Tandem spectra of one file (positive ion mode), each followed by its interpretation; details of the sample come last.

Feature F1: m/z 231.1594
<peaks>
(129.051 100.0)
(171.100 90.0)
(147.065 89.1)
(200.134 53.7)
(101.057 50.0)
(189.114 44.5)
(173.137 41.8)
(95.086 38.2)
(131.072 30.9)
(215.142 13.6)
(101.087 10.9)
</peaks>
C12H23O4+; most likely C12H22O4 as [M+H]+. No structure assigned. tR 5.5 min.

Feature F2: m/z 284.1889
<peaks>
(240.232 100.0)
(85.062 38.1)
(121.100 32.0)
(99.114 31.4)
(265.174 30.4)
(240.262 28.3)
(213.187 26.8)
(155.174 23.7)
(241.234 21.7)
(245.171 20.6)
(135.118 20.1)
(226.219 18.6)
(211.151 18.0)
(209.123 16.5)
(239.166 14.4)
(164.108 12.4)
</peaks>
Neutral losses: CH3NO to 239.166. By mass alone: 135.118 C10H15+. No confident formula. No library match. tR 5.3 min.

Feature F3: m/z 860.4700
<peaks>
(311.124 100.0)
(575.337 18.4) = C29H51O11+
(191.781 18.0)
(306.182 16.7)
(593.247 15.1) = C26H41O15+
(273.964 14.6)
(595.248 14.2)
(191.120 13.4)
(289.144 13.2) = C17H21O4+
(264.892 12.1)
(316.154 11.7) = C18H22NO4+
(594.300 11.7) = C23H48NO16+
(611.266 11.5) = C30H43O13+
(308.160 11.3)
(481.284 11.3)
(133.085 10.9) = C6H13O3+
(353.909 10.9)
(458.106 10.9)
</peaks>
Best ion formula, uncertain: C42H70NO17+. A better scan would help confirm this. (p = 0.58). tR 5.5 min.

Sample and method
Study organism: Homo sapiens
MS platform: maXis
Method: UPLC-Q-TOF maXis positive mode
Material: personal beauty product
Project: Personal Beauty products used during T0 and T7-T9
